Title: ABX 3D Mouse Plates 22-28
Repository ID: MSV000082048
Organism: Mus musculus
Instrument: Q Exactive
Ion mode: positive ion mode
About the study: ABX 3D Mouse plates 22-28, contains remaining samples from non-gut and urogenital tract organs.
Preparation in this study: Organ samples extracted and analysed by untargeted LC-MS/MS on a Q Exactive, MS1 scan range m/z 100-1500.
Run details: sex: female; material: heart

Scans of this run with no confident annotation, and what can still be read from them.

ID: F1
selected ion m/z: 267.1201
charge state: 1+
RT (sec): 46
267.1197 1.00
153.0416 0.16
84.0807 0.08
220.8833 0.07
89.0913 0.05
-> Ion formula probably C10H15N6O3+. This scan alone may not settle the call.

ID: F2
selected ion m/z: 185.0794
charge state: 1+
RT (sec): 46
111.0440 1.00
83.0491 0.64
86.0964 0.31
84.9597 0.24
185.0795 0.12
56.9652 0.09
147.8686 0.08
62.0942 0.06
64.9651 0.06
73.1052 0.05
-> Fragments with one fitting formula: 111.0440 C6H7O2+, 83.0491 C5H7O+.

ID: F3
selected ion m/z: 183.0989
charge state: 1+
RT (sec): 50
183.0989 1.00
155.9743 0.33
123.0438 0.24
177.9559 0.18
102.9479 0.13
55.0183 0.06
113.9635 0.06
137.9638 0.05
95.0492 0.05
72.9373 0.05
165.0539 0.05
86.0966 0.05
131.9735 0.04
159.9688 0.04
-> Reads as inorganic or metal-containing ion. This scan alone may not settle the call.

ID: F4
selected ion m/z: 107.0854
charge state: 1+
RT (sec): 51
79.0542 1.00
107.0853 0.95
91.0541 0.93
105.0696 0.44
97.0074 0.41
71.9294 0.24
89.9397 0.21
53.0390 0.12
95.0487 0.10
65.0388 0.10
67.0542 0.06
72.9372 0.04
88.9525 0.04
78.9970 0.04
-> Losses from the precursor: C2H4 to 79.0542. Ion formula probably C8H11+. This scan alone may not settle the call.

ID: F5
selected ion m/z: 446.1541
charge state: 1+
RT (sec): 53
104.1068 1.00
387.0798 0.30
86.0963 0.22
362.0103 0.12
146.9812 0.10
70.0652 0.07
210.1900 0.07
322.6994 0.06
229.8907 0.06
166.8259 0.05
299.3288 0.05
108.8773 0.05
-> Ion formula probably C17H30NNaO9P+. Another ion of the same compound would help confirm this.

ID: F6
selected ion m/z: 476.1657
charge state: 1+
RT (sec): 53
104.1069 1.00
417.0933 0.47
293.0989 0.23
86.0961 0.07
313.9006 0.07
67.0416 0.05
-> Losses from the precursor: C3H9N to 417.0933. Fragments with one fitting formula: 104.1069 C5H14NO+, 86.0961 C5H12N+. Possible markers: 104.1069 (choline). Tentative formulas, best first: C25H27NNaO7+, score 0.18.

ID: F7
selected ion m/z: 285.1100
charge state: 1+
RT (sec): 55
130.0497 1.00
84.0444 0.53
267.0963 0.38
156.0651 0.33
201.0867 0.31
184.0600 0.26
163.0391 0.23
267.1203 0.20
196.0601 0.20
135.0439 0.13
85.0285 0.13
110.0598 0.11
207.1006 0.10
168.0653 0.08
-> Fragments with one fitting formula: 110.0598 C6H8NO+, 85.0285 C4H5O2+, 84.0444 C4H6NO+. Possible markers: 84.0444 (glutamate or glutamine fragment).

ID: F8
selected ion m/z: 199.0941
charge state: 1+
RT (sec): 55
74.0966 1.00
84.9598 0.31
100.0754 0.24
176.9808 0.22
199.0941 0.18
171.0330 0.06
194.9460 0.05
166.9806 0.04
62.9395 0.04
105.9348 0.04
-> Not annotated.

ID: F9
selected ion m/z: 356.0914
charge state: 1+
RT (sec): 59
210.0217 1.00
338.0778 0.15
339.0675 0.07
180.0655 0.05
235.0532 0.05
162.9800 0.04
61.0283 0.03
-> Tentative formulas, best first: C14H18N3O6S+, score 0.21.

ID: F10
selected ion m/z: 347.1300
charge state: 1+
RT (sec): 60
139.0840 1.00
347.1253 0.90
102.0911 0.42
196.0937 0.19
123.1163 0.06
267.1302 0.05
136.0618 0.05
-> Fragments with one fitting formula: 123.1163 C9H15+, 102.0911 C5H12NO+.

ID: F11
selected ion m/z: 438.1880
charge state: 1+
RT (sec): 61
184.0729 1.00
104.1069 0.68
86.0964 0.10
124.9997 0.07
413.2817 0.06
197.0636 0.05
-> Fragments with one fitting formula: 104.1069 C5H14NO+, 86.0964 C5H12N+. Possible markers: 104.1069 (choline). Tentative formulas, best first: C23H29NNaO6+, score 0.17.

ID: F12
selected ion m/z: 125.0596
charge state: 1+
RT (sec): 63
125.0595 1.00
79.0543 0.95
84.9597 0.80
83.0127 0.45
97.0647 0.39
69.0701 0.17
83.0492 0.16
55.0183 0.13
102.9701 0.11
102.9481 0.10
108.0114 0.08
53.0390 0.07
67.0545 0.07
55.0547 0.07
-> Losses from the precursor: CO to 97.0647, C2H2O to 83.0492, C3H6 to 83.0127, CH2O2 to 79.0543. Ion formula probably C7H9O2+. The call may need more than this one scan.

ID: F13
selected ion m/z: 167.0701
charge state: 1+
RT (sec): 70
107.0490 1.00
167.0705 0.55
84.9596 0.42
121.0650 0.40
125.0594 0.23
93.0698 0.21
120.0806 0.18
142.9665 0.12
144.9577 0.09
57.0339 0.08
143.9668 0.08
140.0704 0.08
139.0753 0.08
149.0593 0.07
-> Losses from the precursor: C2H2O to 125.0594, CH2O2 to 121.0650, C2H4O2 to 107.0490, C2H2O3 to 93.0698. Fragments with one fitting formula: 125.0594 C7H9O2+, 121.0650 C8H9O+, 107.0490 C7H7O+, 93.0698 C7H9+, 57.0339 C3H5O+.

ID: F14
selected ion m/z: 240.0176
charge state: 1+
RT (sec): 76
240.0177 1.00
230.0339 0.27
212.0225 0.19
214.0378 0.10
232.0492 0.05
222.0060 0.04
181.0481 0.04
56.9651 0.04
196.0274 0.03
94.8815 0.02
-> Reads as metal adduct ion.

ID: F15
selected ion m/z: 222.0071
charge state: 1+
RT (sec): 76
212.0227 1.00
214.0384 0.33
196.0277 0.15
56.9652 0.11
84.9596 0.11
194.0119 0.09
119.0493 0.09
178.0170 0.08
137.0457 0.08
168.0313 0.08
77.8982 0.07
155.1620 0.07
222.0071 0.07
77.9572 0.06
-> Likely calcium adduct ion: CaC8H8NO4+.
